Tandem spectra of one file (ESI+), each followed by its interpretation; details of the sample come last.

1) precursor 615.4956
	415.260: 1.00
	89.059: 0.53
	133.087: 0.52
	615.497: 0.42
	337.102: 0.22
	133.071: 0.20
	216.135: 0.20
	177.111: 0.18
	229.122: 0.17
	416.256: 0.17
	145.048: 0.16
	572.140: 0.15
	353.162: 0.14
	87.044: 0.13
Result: Low-mass fragments fit 89.059 C4H9O2+, 87.044 C4H7O2+. Commonly read as 89.059 (polyethylene glycol unit), though other structures fit. No formula scored well. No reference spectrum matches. RT 399 s.

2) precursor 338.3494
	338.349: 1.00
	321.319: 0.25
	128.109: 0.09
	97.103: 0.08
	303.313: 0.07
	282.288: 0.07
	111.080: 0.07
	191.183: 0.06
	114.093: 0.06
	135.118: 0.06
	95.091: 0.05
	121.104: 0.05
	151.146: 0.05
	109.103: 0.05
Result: Losses from the precursor: H2O + NH3 to 303.313, C4H8 to 282.288. Low-mass fragments fit 114.093 C6H12NO+. No formula scored well. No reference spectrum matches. RT 496 s.

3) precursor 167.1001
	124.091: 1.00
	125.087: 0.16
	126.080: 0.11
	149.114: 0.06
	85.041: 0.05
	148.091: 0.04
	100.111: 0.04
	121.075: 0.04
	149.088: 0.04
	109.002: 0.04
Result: Best ion formula, uncertain: C8H12N3O+. The selected precursor is its M+1 isotope peak. RT 477 s.

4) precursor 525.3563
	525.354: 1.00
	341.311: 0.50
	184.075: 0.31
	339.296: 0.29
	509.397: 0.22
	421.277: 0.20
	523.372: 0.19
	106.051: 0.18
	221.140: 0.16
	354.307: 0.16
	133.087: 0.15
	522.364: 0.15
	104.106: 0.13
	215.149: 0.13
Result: Low-mass fragments fit 104.106 C5H14NO+. Commonly read as 104.106 (choline), though other structures fit. No formula scored well. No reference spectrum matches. RT 397 s.

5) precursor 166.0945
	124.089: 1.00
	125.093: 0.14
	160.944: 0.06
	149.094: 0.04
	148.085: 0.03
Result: C10H13O2+; most likely C10H12O2 as [M+H]+. No structure assigned. The selected precursor is its M+1 isotope peak. Estimated probability 0.81. RT 475 s.

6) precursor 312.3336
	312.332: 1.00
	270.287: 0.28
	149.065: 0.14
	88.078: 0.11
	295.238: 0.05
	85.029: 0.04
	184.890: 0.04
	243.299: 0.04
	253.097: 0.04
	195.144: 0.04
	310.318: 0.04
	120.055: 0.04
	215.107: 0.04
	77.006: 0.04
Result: Losses from the precursor: C3H6 to 270.287. Low-mass fragments fit 85.029 C4H5O2+. No formula scored well. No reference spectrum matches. RT 475 s.

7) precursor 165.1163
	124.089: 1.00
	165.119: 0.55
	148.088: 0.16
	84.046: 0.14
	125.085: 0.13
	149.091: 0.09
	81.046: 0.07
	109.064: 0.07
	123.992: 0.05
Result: Low-mass fragments fit 81.046 C4H5N2+. No formula scored well. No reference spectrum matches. RT 445 s.

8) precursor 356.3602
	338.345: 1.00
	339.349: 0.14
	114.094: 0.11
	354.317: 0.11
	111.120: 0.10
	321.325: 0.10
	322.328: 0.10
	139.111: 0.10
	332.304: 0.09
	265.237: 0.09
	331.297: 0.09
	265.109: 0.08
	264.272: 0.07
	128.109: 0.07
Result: Losses from the precursor: H2O + NH3 to 321.325. No formula scored well. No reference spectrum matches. RT 419 s.

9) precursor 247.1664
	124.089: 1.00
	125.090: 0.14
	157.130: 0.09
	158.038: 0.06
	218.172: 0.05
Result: Composition C12H19N6+; not identified further. A better scan would help confirm this. Much of the strong signal is not assigned to this ion. RT 485 s.

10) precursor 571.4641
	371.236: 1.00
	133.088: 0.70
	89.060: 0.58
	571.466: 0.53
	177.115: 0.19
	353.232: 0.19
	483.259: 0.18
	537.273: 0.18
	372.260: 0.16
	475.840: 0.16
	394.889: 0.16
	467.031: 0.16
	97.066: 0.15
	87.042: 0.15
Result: Low-mass fragments fit 89.060 C4H9O2+. Commonly read as 89.060 (polyethylene glycol unit), though other structures fit. No formula scored well. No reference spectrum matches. RT 400 s.

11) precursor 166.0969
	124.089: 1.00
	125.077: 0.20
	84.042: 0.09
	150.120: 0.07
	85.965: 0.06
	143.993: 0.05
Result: Tentative formulas, best first: C8H12N3O+ (40% of fragment height). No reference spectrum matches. RT 441 s.

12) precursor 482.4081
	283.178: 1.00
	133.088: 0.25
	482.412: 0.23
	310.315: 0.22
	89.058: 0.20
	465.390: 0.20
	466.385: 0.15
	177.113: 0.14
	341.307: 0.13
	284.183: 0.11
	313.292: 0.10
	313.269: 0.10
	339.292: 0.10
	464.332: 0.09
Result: Best ion formula, uncertain: C25H56NO7+. This spectrum alone may not be enough to confirm it. Estimated probability 0.51. RT 402 s.
Peak formulas, by exact mass: 283.178 C12H27O7+ (loss of C13H29N)

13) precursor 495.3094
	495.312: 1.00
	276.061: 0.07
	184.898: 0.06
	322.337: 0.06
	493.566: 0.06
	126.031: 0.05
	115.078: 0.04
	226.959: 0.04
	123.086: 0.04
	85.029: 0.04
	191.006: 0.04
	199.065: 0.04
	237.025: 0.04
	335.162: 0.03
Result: Best ion formula, uncertain: C29H44NaO5+. This ion alone may not settle the call. RT 493 s.

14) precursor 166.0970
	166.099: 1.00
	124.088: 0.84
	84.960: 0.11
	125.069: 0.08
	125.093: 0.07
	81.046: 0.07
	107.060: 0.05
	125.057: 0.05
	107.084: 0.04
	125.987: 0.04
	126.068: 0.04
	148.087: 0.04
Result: Tentative formulas, best first: C8H12N3O+ (55% of fragment height). The first would be C8H11N3O as [M+H]+. Assuming C8H12N3O+: peaks explained: 148.087 C8H10N3+, 107.060 C6H7N2+, 81.046 C4H5N2+. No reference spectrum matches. RT 418 s.

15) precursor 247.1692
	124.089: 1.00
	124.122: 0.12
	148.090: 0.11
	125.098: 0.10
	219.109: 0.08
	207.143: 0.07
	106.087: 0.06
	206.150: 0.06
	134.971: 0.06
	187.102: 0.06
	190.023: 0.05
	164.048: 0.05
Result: Best ion formula, uncertain: C16H23O2+. Estimated probability 0.55. RT 477 s.

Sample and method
Source: Homo sapiens
Instrument: impact
Preparation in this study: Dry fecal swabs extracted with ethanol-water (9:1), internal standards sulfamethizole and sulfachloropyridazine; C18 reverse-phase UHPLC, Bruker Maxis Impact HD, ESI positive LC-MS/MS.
This injection: material: feces; method: C18 reverse phase, ESI positive, Maxis Impact HD; time: day 6; clinical group: healthy; extract: ethanol-water (9:1)
Data set: Malawi Legume Study
